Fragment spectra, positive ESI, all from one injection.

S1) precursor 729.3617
(105.0326, 36) "C7H5O+"
(124.0392, 39) "C6H6NO2+"
(267.1711, 26)
(277.1583, 17) "C20H21O+"
(279.1729, 34) "C20H23O+"
(285.1825, 16)
(295.1674, 77)
(313.1770, 79)
(331.1901, 20) "C20H27O4+"
(355.1901, 23) "C22H27O4+"
(373.1987, 32)
(495.2347, 18)
(642.2894, 100) "C34H44NO11+ loss of C4H9NO"
(643.2910, 40)
Assignment: Tentative composition C38H53N2O12+. This ion alone may not settle the call. Observed at 3.4 min.

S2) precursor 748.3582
(105.0336, 48) "C7H5O+"
(197.1168, 27) "C11H17O3+"
(267.1728, 29) "C19H23O+"
(277.1574, 42) "C20H21O+"
(295.1682, 100) "C20H23O2+"
(296.1711, 22)
(313.1783, 58) "C20H25O3+"
(337.1781, 26) "C22H25O3+"
(355.1896, 70) "C22H27O4+"
(373.1999, 41) "C22H29O5+"
(415.2100, 33) "C24H31O6+"
(429.2255, 22) "C25H33O6+"
(489.2480, 21)
(549.2683, 26) "C29H41O10+ loss of C9H13NO4"
Assignment: Likely formula C38H50O14 ([M+NH4]+, ion C38H54NO14+). Observed at 3.4 min.

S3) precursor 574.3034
(105.0339, 27) "C7H5O+"
(213.1269, 9) "C15H17O+"
(269.1905, 17) "C19H25O+"
(279.1716, 11) "C20H23O+"
(297.1833, 100) "C20H25O2+"
(298.1881, 21)
(315.1941, 64) "C20H27O3+"
(316.1973, 14)
(357.2055, 21) "C22H29O4+"
(419.2218, 20) "C20H35O9+ loss of C11H9N"
(437.2318, 22) "C27H33O5+ loss of C4H11NO4"
(438.2306, 11) "C26H32NO5+ loss of C5H12O4"
(479.2402, 51) "C29H35O6+ loss of C2H9NO3"
(480.2437, 17)
Assignment: Likely formula C31H40O9 ([M+NH4]+, ion C31H44NO9+). Observed at 3.4 min.

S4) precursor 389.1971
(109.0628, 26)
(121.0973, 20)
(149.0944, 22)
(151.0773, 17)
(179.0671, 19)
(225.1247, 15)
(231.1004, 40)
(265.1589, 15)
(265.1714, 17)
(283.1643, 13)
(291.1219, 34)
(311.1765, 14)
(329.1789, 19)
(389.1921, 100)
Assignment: Tentative composition C22H29O6+. This scan alone may not settle the call. Observed at 3.4 min.

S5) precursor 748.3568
(105.0335, 66) "C7H5O+"
(124.0383, 18)
(267.1744, 27) "C19H23O+"
(277.1575, 55) "C20H21O+"
(295.1683, 100) "C20H23O2+"
(313.1783, 54) "C20H25O3+"
(337.1781, 29) "C22H25O3+"
(355.1889, 62) "C22H27O4+"
(373.1994, 34) "C22H29O5+"
(397.1980, 18)
(415.2074, 18) "C24H31O6+"
(429.2233, 26) "C25H33O6+"
(489.2520, 20)
(713.3141, 25) "C38H49O13+ loss of H2O + NH3"
Assignment: Likely formula C38H50O14 ([M+NH4]+, ion C38H54NO14+). Observed at 3.5 min.

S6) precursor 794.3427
(105.0336, 51) "C7H5O+"
(124.0389, 67) "C6H6NO2+"
(277.1582, 40) "C20H21O+"
(295.1681, 72) "C20H23O2+"
(313.1790, 29) "C20H25O3+"
(418.2003, 49) "C26H28NO4+"
(478.2228, 34)
(552.2585, 36)
(570.2679, 30)
(612.2811, 41) "C33H42NO10+ loss of C9H10O4"
(674.2951, 32) "C38H44NO10+ loss of C4H8O4"
(734.3176, 100) "C40H48NO12+ loss of C2H4O2"
(735.3212, 45)
(794.3376, 58) "precursor"
Assignment: Tentative composition C42H52NO14+. Observed at 3.6 min.

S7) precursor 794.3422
(105.0334, 78) "C7H5O+"
(106.0286, 35) "C6H4NO+"
(124.0390, 94) "C6H6NO2+"
(277.1570, 56) "C20H21O+"
(295.1684, 100) "C20H23O2+"
(313.1785, 36) "C20H25O3+"
(418.1985, 57) "C26H28NO4+"
(436.2110, 37) "C26H30NO5+"
(478.2225, 40)
(552.2600, 36)
(612.2809, 46) "C33H42NO10+ loss of C9H10O4"
(734.3168, 98) "C40H48NO12+ loss of C2H4O2"
(735.3204, 38)
(794.3360, 49) "precursor"
Assignment: Tentative composition C42H52NO14+. Observed at 3.6 min.

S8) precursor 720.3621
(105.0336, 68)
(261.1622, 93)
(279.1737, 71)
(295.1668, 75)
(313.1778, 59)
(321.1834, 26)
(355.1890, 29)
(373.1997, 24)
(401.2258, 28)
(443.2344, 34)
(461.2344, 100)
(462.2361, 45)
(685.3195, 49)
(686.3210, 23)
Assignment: Candidate ion formulas, none certain: C37H54NO13+ (100% of fragment height). Precursor loses H2O + NH3 to 685.3195. Observed at 3.7 min.

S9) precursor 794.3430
(105.0336, 64) "C7H5O+"
(106.0286, 28) "C6H4NO+"
(124.0391, 96) "C6H6NO2+"
(153.1376, 42)
(277.1554, 41) "C20H21O+"
(295.1664, 100) "C20H23O2+"
(313.1803, 40) "C20H25O3+"
(418.2018, 58)
(436.2113, 30)
(552.2535, 31) "C31H38NO8+"
(612.2772, 28)
(734.3184, 91) "C40H48NO12+ loss of C2H4O2"
(735.3188, 28)
(794.3422, 33) "precursor"
Assignment: Tentative composition C42H52NO14+. Observed at 3.7 min.

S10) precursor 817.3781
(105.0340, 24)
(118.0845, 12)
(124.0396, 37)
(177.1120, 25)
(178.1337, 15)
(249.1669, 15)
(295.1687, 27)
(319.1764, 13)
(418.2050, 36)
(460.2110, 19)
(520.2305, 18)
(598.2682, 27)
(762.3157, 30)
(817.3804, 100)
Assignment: Small ions: 118.0845 C5H12NO2+. Observed at 3.7 min.

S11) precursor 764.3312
(105.0336, 100) "C7H5O+"
(106.0310, 26)
(124.0391, 62) "C6H6NO2+"
(277.1577, 33) "C20H21O+"
(293.1531, 26) "C20H21O2+"
(295.1674, 85) "C20H23O2+"
(311.1624, 40) "C20H23O3+"
(313.1787, 44) "C20H25O3+"
(355.1890, 54) "C22H27O4+"
(373.1990, 31) "C22H29O5+"
(415.2109, 31) "C24H31O6+"
(434.1955, 42) "C26H28NO5+"
(704.3068, 63) "C39H46NO11+ loss of C2H4O2"
(764.3284, 71) "precursor"
Assignment: Tentative composition C41H50NO13+. Observed at 3.8 min.

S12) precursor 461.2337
(105.0354, 37)
(223.1450, 31) "C17H19+"
(227.1394, 31)
(241.1566, 19) "C17H21O+"
(261.1641, 98) "C20H21+"
(262.1643, 26)
(273.1527, 12)
(277.1614, 26)
(279.1734, 38) "C20H23O+ loss of C9H10O4"
(297.1854, 38) "C20H25O2+ loss of C9H8O3"
(301.1773, 100) "C19H25O3+ loss of C10H8O2"
(347.1789, 18) "C27H23+ loss of C2H10O5"
(429.2298, 12)
(461.2317, 91) "precursor"
Assignment: Tentative composition C29H33O5+. This ion alone may not settle the call. Observed at 3.8 min.

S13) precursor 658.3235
(105.0328, 17) "C7H5O+"
(124.0380, 37)
(159.1161, 19) "C12H15+"
(251.1769, 18) "C19H23+"
(261.1640, 89) "C20H21+"
(277.1568, 46) "C20H21O+"
(279.1743, 100) "C20H23O+"
(280.1754, 24)
(295.1668, 36) "C20H23O2+"
(297.1823, 19) "C20H25O2+"
(339.1917, 15) "C22H27O3+"
(461.2278, 36) "C29H33O5+ loss of C6H15NO6"
(462.2358, 22)
(642.2924, 52) "C34H44NO11+ loss of CH4"
Assignment: Tentative composition C35H48NO11+. This scan alone may not settle the call. Observed at 3.8 min.

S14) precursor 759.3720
(105.0337, 42) "C7H5O+"
(197.1175, 20) "C11H17O3+"
(267.1739, 30) "C19H23O+"
(277.1583, 38) "C20H21O+"
(295.1691, 100) "C20H23O2+"
(313.1786, 53) "C20H25O3+"
(337.1786, 28)
(355.1905, 65) "C22H27O4+"
(373.2012, 36)
(415.2115, 30)
(443.2427, 20)
(503.2633, 16)
(563.2844, 21)
(685.3217, 16) "C37H49O12+ loss of C2H6N2O"
Assignment: Tentative composition C39H55N2O13+. This ion alone may not settle the call. Observed at 3.8 min.

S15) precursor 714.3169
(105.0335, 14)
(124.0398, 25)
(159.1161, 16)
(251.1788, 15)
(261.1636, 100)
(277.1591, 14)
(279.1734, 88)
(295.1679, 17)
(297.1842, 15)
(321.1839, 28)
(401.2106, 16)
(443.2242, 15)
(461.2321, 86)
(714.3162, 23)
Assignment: Candidate ion formulas, none certain: C30H52NO18+ (96% of fragment height). Observed at 3.8 min.

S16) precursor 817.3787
(105.0317, 10) "C7H5O+"
(124.0372, 13) "C6H6NO2+"
(277.1560, 19)
(295.1655, 31)
(313.1792, 13) "C20H25O3+"
(355.1936, 7) "C15H31O9+"
(460.2138, 7)
(461.2256, 9)
(478.2307, 11) "C21H36NO11+"
(538.2450, 11)
(580.2597, 9) "C25H42NO14+"
(598.2610, 9) "C32H40NO10+"
(762.3137, 10)
(817.3740, 100) "precursor"
Assignment: Tentative composition C41H57N2O15+. This ion alone may not settle the call. Observed at 3.8 min.

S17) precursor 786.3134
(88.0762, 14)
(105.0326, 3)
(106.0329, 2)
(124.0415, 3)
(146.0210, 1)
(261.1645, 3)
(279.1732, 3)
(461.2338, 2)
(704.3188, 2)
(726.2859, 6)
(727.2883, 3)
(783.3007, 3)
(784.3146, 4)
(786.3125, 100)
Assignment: Precursor loses C2H4O2 to 726.2859. Small ions: 88.0762 C4H10NO+. Observed at 3.8 min.

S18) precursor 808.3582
(105.0338, 68) "C7H5O+"
(106.0293, 29) "C6H4NO+"
(124.0396, 100) "C6H6NO2+"
(277.1587, 50) "C20H21O+"
(295.1694, 90) "C20H23O2+"
(313.1797, 34) "C20H25O3+"
(418.2013, 62)
(436.2113, 33)
(478.2234, 37)
(566.2744, 35)
(626.2985, 42) "C34H44NO10+ loss of C9H10O4"
(748.3352, 91) "C41H50NO12+ loss of C2H4O2"
(749.3389, 35)
(808.3573, 52) "precursor"
Assignment: Tentatively Jatrophane 3, C=C1C(OC(=O)C(C)C)C(O)C(OC(=O)c2cccnc2)C(C)(C)C=CC(C)C(OC(C)=O)C2(O)CC(C)(OC(C)=O)C(OC(=O)c3ccccc3)C2C1OC(C)=O or a related isomer (C43H53NO14, [M+H]+). Likely class: Prenol lipids. Observed at 3.9 min.

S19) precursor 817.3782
(105.0341, 12) "C7H5O+"
(124.0397, 16) "C6H6NO2+"
(277.1577, 17) "C20H21O+"
(295.1697, 30) "C20H23O2+"
(355.1857, 8)
(400.1877, 11) "C26H26NO3+"
(418.1984, 12) "C26H28NO4+"
(478.2210, 14) "C28H32NO6+"
(520.2307, 13) "C30H34NO7+"
(556.2608, 7) "C23H42NO14+"
(580.2476, 8) "C32H38NO9+"
(598.2621, 8)
(762.3195, 7)
(817.3812, 100) "precursor"
Assignment: Tentative composition C41H57N2O15+. This ion alone may not settle the call. Observed at 3.9 min.

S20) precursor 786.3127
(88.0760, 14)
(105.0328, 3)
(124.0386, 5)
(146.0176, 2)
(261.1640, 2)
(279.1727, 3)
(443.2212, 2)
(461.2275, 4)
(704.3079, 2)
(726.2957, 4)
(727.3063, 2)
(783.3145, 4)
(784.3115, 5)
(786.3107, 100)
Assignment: Precursor loses C2H4O2 to 726.2957. Small ions: 88.0760 C4H10NO+. Observed at 3.9 min.

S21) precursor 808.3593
(105.0339, 56) "C7H5O+"
(124.0395, 72) "C6H6NO2+"
(277.1583, 41) "C20H21O+"
(295.1692, 80) "C20H23O2+"
(418.2014, 52)
(436.2109, 31) "C26H30NO5+"
(478.2228, 35)
(566.2746, 38)
(584.2870, 30)
(626.2960, 43) "C34H44NO10+ loss of C9H10O4"
(688.3120, 32) "C39H46NO10+ loss of C4H8O4"
(748.3342, 100) "C41H50NO12+ loss of C2H4O2"
(749.3362, 50)
(808.3552, 72) "precursor"
Assignment: Tentatively Jatrophane 3, C=C1C(OC(=O)C(C)C)C(O)C(OC(=O)c2cccnc2)C(C)(C)C=CC(C)C(OC(C)=O)C2(O)CC(C)(OC(C)=O)C(OC(=O)c3ccccc3)C2C1OC(C)=O or a related isomer (C43H53NO14, [M+H]+). Observed at 3.9 min.

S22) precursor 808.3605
(105.0339, 28) "C7H5O+"
(124.0397, 34) "C6H6NO2+"
(277.1582, 22) "C20H21O+"
(295.1690, 43) "C20H23O2+"
(418.2018, 30)
(436.2119, 18)
(478.2228, 21)
(566.2751, 23)
(584.2863, 19)
(626.2977, 27) "C34H44NO10+ loss of C9H10O4"
(688.3134, 20) "C39H46NO10+ loss of C4H8O4"
(748.3360, 100) "C41H50NO12+ loss of C2H4O2"
(749.3383, 35)
(808.3573, 69) "precursor"
Assignment: Tentatively Jatrophane 3, C=C1C(OC(=O)C(C)C)C(O)C(OC(=O)c2cccnc2)C(C)(C)C=CC(C)C(OC(C)=O)C2(O)CC(C)(OC(C)=O)C(OC(=O)c3ccccc3)C2C1OC(C)=O or a related isomer (C43H53NO14, [M+H]+). Observed at 3.9 min.

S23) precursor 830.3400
(88.0764, 8) "C4H10NO+"
(105.0343, 2) "C7H5O+"
(106.0327, 1)
(109.1021, 1) "C8H13+"
(124.0386, 3) "C6H6NO2+"
(130.1585, 2) "C8H20N+"
(146.0216, 1)
(295.1670, 1)
(648.2684, 1)
(748.3289, 2)
(770.3069, 3) "C41H49NNaO12+ loss of C2H4O2"
(771.3169, 1)
(772.3146, 1)
(830.3379, 100) "precursor"
Assignment: Likely formula C43H53NO14 ([M+Na]+, ion C43H53NNaO14+). This ion alone may not settle the call. Observed at 3.9 min.

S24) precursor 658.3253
(105.0322, 18) "C7H5O+"
(159.1174, 17) "C12H15+"
(171.1152, 14) "C13H15+"
(261.1619, 100) "C20H21+"
(262.1717, 11)
(279.1747, 47) "C20H23O+"
(280.1806, 16)
(321.1806, 18) "C22H25O2+"
(339.1943, 12) "C22H27O3+"
(401.2085, 16) "C27H29O3+"
(443.2274, 17) "C22H35O9+"
(444.2333, 10)
(461.2315, 66)
(462.2343, 33)
Assignment: Tentative composition C35H48NO11+. This scan alone may not settle the call. Observed at 3.9 min.

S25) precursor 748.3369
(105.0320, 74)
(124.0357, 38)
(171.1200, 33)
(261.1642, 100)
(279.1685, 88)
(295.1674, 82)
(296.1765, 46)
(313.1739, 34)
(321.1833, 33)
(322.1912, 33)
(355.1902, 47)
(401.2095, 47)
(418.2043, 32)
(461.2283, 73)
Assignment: Candidate ion formulas, none certain: C34H54NO17+ (96% of fragment height); C38H54NO12S+ (100% of fragment height). Observed at 3.9 min.

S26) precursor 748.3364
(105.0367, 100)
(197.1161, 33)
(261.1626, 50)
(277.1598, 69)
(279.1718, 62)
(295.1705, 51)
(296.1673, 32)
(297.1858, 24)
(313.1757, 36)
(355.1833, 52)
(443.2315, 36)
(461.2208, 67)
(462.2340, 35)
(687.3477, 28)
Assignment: Candidate ion formulas, none certain: C38H54NO12S+ (96% of fragment height). Observed at 4.0 min.

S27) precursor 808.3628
(105.0340, 45) "C7H5O+"
(124.0397, 55) "C6H6NO2+"
(277.1585, 33) "C20H21O+"
(295.1694, 65) "C20H23O2+"
(418.2014, 44)
(436.2119, 28)
(478.2228, 30)
(566.2751, 31)
(584.2866, 25)
(626.2971, 31) "C34H44NO10+ loss of C9H10O4"
(688.3134, 25) "C39H46NO10+ loss of C4H8O4"
(748.3364, 100) "C41H50NO12+ loss of C2H4O2"
(749.3383, 35)
(808.3572, 61) "precursor"
Assignment: Tentatively Jatrophane 3, C=C1C(OC(=O)C(C)C)C(O)C(OC(=O)c2cccnc2)C(C)(C)C=CC(C)C(OC(C)=O)C2(O)CC(C)(OC(C)=O)C(OC(=O)c3ccccc3)C2C1OC(C)=O or a related isomer (C43H53NO14, [M+H]+). Observed at 4.0 min.

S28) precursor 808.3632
(105.0340, 32) "C7H5O+"
(124.0397, 40) "C6H6NO2+"
(277.1582, 24) "C20H21O+"
(295.1694, 46) "C20H23O2+"
(418.2011, 33)
(436.2112, 21)
(478.2229, 24)
(566.2746, 26)
(584.2869, 21)
(626.2973, 31) "C34H44NO10+ loss of C9H10O4"
(688.3131, 22) "C39H46NO10+ loss of C4H8O4"
(748.3375, 100) "C41H50NO12+ loss of C2H4O2"
(749.3381, 41)
(808.3583, 80) "precursor"
Assignment: Tentatively Jatrophane 3, C=C1C(OC(=O)C(C)C)C(O)C(OC(=O)c2cccnc2)C(C)(C)C=CC(C)C(OC(C)=O)C2(O)CC(C)(OC(C)=O)C(OC(=O)c3ccccc3)C2C1OC(C)=O or a related isomer (C43H53NO14, [M+H]+). Observed at 4.0 min.

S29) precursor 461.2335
(105.0339, 8) "C7H5O+"
(160.1172, 10)
(203.1034, 8)
(207.1138, 8) "C16H15+"
(223.1509, 9) "C10H23O5+"
(243.0993, 10) "C15H15O3+"
(251.1786, 10) "C19H23+"
(261.1618, 100) "C20H21+"
(279.1707, 65) "C20H23O+ loss of C9H10O4"
(280.1760, 15)
(297.1831, 16) "C20H25O2+ loss of C9H8O3"
(311.1737, 8)
(459.2503, 8)
(461.2317, 48) "precursor"
Assignment: Tentative composition C29H33O5+. This scan alone may not settle the call. Observed at 4.0 min.

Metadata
Species: Euphorbia peplus
Acquired on: Maxis II q-TOF
Preparation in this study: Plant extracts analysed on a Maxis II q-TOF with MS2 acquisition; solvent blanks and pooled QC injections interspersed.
Project: Various plant parts
Keywords: Euphorbia, LC-MS
Accession: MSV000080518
